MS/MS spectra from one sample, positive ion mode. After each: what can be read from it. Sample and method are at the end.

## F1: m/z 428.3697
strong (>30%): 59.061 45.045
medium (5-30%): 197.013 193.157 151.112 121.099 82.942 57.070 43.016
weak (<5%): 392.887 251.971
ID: Small ions: 151.112 C10H15O+, 57.070 C4H9+. Eluted at 3134 s.

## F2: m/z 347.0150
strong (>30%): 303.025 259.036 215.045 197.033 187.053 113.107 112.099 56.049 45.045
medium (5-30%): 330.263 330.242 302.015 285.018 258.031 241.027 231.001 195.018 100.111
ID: Mass differences fit CO2 to 303.025. Small ions: 113.107 C6H13N2+, 100.111 C6H14N+, 56.049 C3H6N+. Eluted at 3187 s.

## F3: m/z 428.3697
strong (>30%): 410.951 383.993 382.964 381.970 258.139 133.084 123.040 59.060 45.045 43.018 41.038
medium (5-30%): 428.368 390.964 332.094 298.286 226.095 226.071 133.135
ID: Small ions: 59.060 C2H7N2+, 43.018 C2H3O+, 41.038 C3H5+. Eluted at 3215 s.

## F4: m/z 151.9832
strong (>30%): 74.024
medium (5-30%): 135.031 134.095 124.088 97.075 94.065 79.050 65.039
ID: Tentative formulas, best first: C3H6NO2S2+ (score 0.08, explains 26%). Eluted at 3490 s.

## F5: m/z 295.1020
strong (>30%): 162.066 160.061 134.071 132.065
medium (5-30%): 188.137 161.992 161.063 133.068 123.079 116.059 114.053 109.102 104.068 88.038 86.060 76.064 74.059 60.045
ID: Small ions: 132.065 C5H10NO3+, 86.060 C4H8NO+, 74.059 C3H8NO+, 60.045 C2H6NO+. Eluted at 3506 s.

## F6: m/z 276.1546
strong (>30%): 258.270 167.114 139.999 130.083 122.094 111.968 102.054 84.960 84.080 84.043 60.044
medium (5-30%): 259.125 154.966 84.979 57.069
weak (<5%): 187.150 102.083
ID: Small ions: 102.054 C4H8NO2+, 84.080 C5H10N+, 60.044 C2H6NO+. Possible markers: 84.080 (lysine or pipecolate immonium). Eluted at 3528 s.

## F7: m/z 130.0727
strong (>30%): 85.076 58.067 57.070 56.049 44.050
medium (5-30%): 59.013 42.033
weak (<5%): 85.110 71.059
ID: Small ions: 85.076 C4H9N2+, 59.013 C2H3O2+, 57.070 C4H9+, 56.049 C3H6N+. Eluted at 3578 s.

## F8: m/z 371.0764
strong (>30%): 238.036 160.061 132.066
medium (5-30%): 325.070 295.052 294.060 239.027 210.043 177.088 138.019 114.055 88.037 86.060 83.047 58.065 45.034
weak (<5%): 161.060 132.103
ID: Tentative composition C11H19N2O10S+. Class: Carboxylic acids and derivatives. (p = 0.66). Eluted at 3602 s.
Fragment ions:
- m/z 325.070 C10H17N2O8S+
- m/z 238.036 C7H12NO6S+
- m/z 210.043 C6H12NO5S+
- m/z 161.060 C10H9O2+
- m/z 160.061 C6H10NO4+
- m/z 138.019 C6H4NO3+
- m/z 132.066 C5H10NO3+
- m/z 114.055 C5H8NO2+
- m/z 86.060 C4H8NO+
- m/z 58.065 C3H8N+
- m/z 45.034 C2H5O+
Structure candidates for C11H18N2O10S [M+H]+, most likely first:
- O=C(O)CN(CCN(CC(=O)O)CC(=O)CS(=O)(=O)O)CC(=O)O (in silico) (17%)
- not listed (83%)

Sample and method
Organism or sample type: Homo sapiens
Mass spectrometer: 6545 Q-TOF LC/MS
Dose: 10 uL injection
Data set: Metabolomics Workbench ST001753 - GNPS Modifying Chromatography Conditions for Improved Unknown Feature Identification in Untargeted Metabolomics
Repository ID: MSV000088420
